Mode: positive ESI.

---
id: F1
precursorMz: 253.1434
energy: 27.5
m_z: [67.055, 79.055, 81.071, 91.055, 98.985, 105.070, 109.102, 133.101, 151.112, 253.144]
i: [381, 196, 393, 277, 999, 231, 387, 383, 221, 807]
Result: The ion is C14H21O4+.
Assigned peaks: 67.055: C5H7+ | 79.055: C6H7+ | 81.071: C6H9+ | 91.055: C7H7+ | 105.070: C8H9+ | 109.102: C8H13+ | 133.101: C10H13+ | 151.112: C10H15O+ | 253.144: C14H21O4+ (precursor)

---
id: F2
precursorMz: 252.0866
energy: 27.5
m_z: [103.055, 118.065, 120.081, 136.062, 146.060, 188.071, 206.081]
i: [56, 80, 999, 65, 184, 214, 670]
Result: [M+H]+ of C12H13NO5, probably n-carboxyacetyl-d-phenylalanine, O=C(O)CC(=O)NC(Cc1ccccc1)C(=O)O. Class: Carboxylic acids and derivatives.
Candidates for C12H13NO5 [M+H]+, with the chance of each: n-carboxyacetyl-d-phenylalanine, O=C(O)CC(=O)NC(Cc1ccccc1)C(=O)O (75%) | not listed (25%)
Assigned peaks: 103.055: C8H7+ | 118.065: C8H8N+ | 120.081: C8H10N+ phenylalanine immonium | 146.060: C9H8NO+ | 188.071: C11H10NO2+ | 206.081: C11H12NO3+

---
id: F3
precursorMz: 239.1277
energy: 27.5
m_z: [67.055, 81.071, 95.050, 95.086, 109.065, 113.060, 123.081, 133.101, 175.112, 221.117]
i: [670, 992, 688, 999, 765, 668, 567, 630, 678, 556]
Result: Mass differences fit H2O to 221.117, CH2O2 + H2O to 175.112. By mass alone: 133.101 C10H13+, 123.081 C8H11O+, 113.060 C6H9O2+, 109.065 C7H9O+, 95.086 C7H11+, 95.050 C6H7O+.

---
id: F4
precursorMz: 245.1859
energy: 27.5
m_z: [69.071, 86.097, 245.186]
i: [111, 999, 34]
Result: [M+H]+ of C12H24N2O3; a weak lead is H-Leu-Ile-OH, CCC(C)C(NC(=O)C(N)CC(C)C)C(=O)O or something close to it. Class: Carboxylic acids and derivatives.
Candidates for C12H24N2O3 [M+H]+, with the chance of each: Isoleucylisoleucine, CCC(C)C(N)C(=O)NC(C(=O)O)C(C)CC (6%) | Leucylleucine, CC(C)CC(N)C(=O)NC(CC(C)C)C(=O)O (5%) | H-Leu-Ile-OH, CCC(C)C(NC(=O)C(N)CC(C)C)C(=O)O (5%) | H-Ile-Leu-OH, CCC(C)C(N)C(=O)NC(CC(C)C)C(=O)O (4%) | not listed (80%)
Assigned peaks: 69.071: C5H9+ | 86.097: C5H12N+ | 245.186: C12H25N2O3+ (precursor)

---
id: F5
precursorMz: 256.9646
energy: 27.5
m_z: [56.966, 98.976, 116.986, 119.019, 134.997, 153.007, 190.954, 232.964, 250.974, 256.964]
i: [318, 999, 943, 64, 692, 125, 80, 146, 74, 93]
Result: Likely inorganic or metal-containing ion.

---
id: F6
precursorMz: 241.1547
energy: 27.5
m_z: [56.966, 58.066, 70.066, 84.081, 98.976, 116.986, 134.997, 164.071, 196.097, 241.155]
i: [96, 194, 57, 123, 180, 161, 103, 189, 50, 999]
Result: Ion formula probably C12H21N2O3+. This spectrum alone may not be enough to confirm it.
Assigned peaks: 58.066: C3H8N+ | 70.066: C4H8N+ | 84.081: C5H10N+ | 164.071: C9H10NO2+ | 196.097: C10H14NO3+ | 241.155: C12H21N2O3+ (precursor)

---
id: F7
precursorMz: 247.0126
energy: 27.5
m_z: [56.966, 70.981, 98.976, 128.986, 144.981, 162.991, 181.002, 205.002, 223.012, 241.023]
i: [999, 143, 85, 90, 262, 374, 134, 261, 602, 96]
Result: Probably not a sample metabolite as such: calcium adduct ion, CaC7H11O7+.

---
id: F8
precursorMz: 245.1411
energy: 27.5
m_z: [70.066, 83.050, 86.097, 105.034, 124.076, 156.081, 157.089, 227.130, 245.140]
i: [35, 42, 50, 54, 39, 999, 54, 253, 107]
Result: Mass differences fit H2O to 227.130. By mass alone: 156.081 C11H10N+.

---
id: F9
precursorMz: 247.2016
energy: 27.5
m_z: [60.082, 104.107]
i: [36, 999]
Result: Likely formula C12H26N2O3 ([M+H]+, ion C12H27N2O3+).
Assigned peaks: 104.107: C5H14NO+

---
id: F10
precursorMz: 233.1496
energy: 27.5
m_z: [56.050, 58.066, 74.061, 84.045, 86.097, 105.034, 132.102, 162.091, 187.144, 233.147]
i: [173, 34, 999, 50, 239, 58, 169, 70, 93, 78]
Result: Likely formula C10H20N2O4 ([M+H]+, ion C10H21N2O4+). Class: Carboxylic acids and derivatives.
Candidates for C10H20N2O4 [M+H]+, with the chance of each: Threonylleucine, CC(C)CC(NC(=O)C(N)C(C)O)C(=O)O (30%) | Thr-Ile, CCC(C)C(NC(=O)C(N)C(C)O)C(=O)O (10%) | not listed (60%)
Assigned peaks: 56.050: C3H6N+ | 74.061: C3H8NO+ | 84.045: C4H6NO+ | 86.097: C5H12N+ | 105.034: C7H5O+ | 132.102: C6H14NO2+ | 162.091: C10H12NO+ | 187.144: C9H19N2O2+ | 233.147: C10H21N2O4+ (precursor)

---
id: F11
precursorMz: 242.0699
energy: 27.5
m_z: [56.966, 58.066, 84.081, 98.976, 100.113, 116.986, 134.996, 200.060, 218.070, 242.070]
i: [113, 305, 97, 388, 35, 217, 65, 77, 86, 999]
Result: Mass differences fit C2H2O to 200.060. By mass alone: 100.113 C6H14N+.

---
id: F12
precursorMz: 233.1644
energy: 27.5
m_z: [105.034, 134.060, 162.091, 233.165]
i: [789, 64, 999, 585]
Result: Tentatively N-(3-pyrrolidin-1-ylpropyl)benzamide, O=C(NCCCN1CCCC1)c1ccccc1 (C14H20N2O, [M+H]+). Class: Benzene and substituted derivatives.
Candidates for C14H20N2O [M+H]+, with the chance of each: N-(3-pyrrolidin-1-ylpropyl)benzamide, O=C(NCCCN1CCCC1)c1ccccc1 (61%) | not listed (39%)
Assigned peaks: 105.034: C7H5O+ | 134.060: C8H8NO+ | 162.091: C10H12NO+ | 233.165: C14H21N2O+ (precursor)

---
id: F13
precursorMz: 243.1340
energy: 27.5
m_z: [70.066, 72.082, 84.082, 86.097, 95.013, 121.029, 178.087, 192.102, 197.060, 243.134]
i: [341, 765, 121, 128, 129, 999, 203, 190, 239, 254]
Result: Ion formula probably C11H19N2O4+.
Assigned peaks: 70.066: C4H8N+ | 72.082: C4H10N+ | 84.082: C5H10N+ | 86.097: C5H12N+ | 95.013: C5H3O2+ | 121.029: C7H5O2+ | 178.087: C10H12NO2+ | 243.134: C11H19N2O4+ (precursor)

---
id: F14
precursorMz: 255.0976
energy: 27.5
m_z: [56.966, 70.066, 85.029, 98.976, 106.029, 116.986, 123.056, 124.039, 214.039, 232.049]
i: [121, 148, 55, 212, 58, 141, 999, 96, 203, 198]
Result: Mass differences fit C5H8O4 to 123.056. By mass alone: 124.039 C6H6NO2+, 123.056 C6H7N2O+. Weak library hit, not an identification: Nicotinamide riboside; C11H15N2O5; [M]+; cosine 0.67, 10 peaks.

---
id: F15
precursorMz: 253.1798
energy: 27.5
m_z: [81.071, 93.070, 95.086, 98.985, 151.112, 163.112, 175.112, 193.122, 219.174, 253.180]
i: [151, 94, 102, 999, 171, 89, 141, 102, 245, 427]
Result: Likely formula C15H24O3 ([M+H]+, ion C15H25O3+).

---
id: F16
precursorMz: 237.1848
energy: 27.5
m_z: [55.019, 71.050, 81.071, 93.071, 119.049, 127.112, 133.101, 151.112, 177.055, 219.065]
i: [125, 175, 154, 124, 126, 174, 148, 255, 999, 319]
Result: Likely formula C15H24O2 ([M+H]+, ion C15H25O2+).
Assigned peaks: 55.019: C3H3O+ | 71.050: C4H7O+ | 81.071: C6H9+ | 93.071: C7H9+ | 119.049: C8H7O+ | 127.112: C8H15O+ | 133.101: C10H13+ | 151.112: C10H15O+

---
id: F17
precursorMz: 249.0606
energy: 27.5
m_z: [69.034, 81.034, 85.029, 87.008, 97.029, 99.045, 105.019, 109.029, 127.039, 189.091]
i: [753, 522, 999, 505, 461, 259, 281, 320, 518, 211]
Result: [M+H-H2O]+ of C9H14O9; a weak lead is O=C(O)CC(=O)OCC1OC(O)C(O)C(O)C1O or something close to it.
Candidates for C9H14O9 [M+H-H2O]+, with the chance of each: O=C(O)CC(=O)OCC1OC(O)C(O)C(O)C1O (52%) | O=CC(O)C(O)C(O)C(O)COC(=O)CC(=O)O (4%) | not listed (44%)
Assigned peaks: 69.034: C4H5O+ | 81.034: C5H5O+ | 85.029: C4H5O2+ | 87.008: C3H3O3+ | 97.029: C5H5O2+ | 99.045: C5H7O2+ | 105.019: C3H5O4+ | 109.029: C6H5O2+ | 127.039: C6H7O3+

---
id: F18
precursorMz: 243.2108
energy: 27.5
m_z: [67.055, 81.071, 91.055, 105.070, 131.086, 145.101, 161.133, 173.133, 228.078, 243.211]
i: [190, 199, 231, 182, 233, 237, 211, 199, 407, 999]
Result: The ion is C18H27+.
Assigned peaks: 67.055: C5H7+ | 81.071: C6H9+ | 91.055: C7H7+ | 105.070: C8H9+ | 131.086: C10H11+ | 145.101: C11H13+ | 161.133: C12H17+ | 173.133: C13H17+ | 243.211: C18H27+ (precursor)

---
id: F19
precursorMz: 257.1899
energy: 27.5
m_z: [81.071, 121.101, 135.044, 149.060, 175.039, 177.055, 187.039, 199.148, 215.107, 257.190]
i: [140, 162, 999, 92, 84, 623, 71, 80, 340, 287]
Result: Ion formula probably C18H25O+. Much of the strong signal is not assigned to this ion.

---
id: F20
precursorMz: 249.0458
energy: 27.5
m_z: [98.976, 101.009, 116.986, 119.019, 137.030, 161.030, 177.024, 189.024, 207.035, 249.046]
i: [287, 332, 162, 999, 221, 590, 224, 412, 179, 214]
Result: Mass differences fit C2H2O to 207.035, C2H4O2 to 189.024.

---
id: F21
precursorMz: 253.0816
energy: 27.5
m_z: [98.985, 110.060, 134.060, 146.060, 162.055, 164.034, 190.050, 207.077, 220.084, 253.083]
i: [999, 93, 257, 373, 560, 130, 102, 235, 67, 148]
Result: Likely formula C11H12N2O5 ([M+H]+, ion C11H13N2O5+).
Assigned peaks: 110.060: C6H8NO+ | 134.060: C8H8NO+ | 146.060: C9H8NO+ | 162.055: C9H8NO2+ | 164.034: C8H6NO3+ | 190.050: C10H8NO3+ | 207.077: C10H11N2O3+ | 253.083: C11H13N2O5+ (precursor)

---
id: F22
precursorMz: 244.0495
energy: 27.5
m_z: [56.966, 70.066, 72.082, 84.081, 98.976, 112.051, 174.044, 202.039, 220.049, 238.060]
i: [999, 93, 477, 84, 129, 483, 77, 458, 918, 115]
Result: Mass differences fit C2H2O to 202.039. By mass alone: 112.051 C4H6N3O+.

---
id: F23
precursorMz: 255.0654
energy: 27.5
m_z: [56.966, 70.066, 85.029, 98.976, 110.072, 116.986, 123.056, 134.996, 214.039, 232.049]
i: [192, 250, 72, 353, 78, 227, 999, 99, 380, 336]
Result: By mass alone: 123.056 C6H7N2O+, 110.072 C5H8N3+.

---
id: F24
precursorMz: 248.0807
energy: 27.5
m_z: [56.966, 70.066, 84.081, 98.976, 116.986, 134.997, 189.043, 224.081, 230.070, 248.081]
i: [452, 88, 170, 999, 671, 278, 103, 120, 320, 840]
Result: Probably not a sample metabolite as such: calcium adduct ion, CaC8H18NO5+.

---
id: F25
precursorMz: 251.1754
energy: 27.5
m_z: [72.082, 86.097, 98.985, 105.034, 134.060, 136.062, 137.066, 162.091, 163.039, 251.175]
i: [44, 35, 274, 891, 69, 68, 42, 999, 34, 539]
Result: Likely formula C14H22N2O2 ([M+H]+, ion C14H23N2O2+).
Assigned peaks: 72.082: C4H10N+ | 105.034: C7H5O+ | 134.060: C8H8NO+ | 162.091: C10H12NO+ | 251.175: C14H23N2O2+ (precursor)

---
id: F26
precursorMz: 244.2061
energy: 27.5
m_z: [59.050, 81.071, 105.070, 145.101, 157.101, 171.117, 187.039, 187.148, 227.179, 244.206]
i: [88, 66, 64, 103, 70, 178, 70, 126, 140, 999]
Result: Likely formula C17H25N ([M+H]+, ion C17H26N+).
Assigned peaks: 81.071: C6H9+ | 105.070: C8H9+ | 145.101: C11H13+ | 157.101: C12H13+ | 171.117: C13H15+ | 187.148: C14H19+ | 227.179: C17H23+ | 244.206: C17H26N+ (precursor)

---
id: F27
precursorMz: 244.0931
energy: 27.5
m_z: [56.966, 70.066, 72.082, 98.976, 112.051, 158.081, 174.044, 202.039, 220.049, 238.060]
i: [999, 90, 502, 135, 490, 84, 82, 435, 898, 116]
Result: Mass differences fit C5H8O4 to 112.051. By mass alone: 158.081 C7H12NO3+, 112.051 C4H6N3O+.

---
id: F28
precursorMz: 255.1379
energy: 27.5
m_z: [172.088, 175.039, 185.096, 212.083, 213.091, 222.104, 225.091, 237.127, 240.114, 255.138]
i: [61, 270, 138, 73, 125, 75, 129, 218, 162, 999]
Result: The ion is C17H19O2+.
Candidates for C17H18O2 [M+H]+, with the chance of each: 2,8,8-trimethyl-6,7-dihydro-5H-phenanthrene-3,4-dione, CC1=Cc2ccc3c(c2C(=O)C1=O)CCCC3(C)C (8%) | 2,6,6-trimethyl-7,8-dihydro-5H-phenanthrene-3,4-dione, CC1=Cc2ccc3c(c2C(=O)C1=O)CC(C)(C)CC3 (4%) | not listed (88%)
Assigned peaks: 172.088: C12H12O+• | 185.096: C13H13O+ | 212.083: C14H12O2+• | 213.091: C14H13O2+ | 222.104: C16H14O+• | 225.091: C15H13O2+ | 237.127: C17H17O+ | 240.114: C16H16O2+• | 255.138: C17H19O2+ (precursor)

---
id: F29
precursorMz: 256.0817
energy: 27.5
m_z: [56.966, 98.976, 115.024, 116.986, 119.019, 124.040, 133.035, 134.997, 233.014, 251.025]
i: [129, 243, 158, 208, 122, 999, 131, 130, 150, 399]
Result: Likely formula C11H13NO6 ([M+H]+, ion C11H14NO6+). Much of the strong signal is not assigned to this ion.

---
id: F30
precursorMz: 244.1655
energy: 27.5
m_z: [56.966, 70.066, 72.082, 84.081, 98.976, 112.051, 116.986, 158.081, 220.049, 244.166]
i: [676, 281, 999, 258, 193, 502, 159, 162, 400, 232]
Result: Likely formula C11H21N3O3 ([M+H]+, ion C11H22N3O3+).
Candidates for C11H21N3O3 [M+H]+, with the chance of each: prolyllysine, NCCCCC(NC(=O)C1CCCN1)C(=O)O (10%) | not listed (90%)
Assigned peaks: 70.066: C4H8N+ | 72.082: C4H10N+ | 84.081: C5H10N+ | 112.051: C4H6N3O+ | 158.081: C7H12NO3+ | 244.166: C11H22N3O3+ (precursor)

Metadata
Source given for the study: Citrus trifoliata
Acquired on: Q Exactive
Data set: Reference metabolome of Citrus trifoliata, several tissues, redundant spectra removed
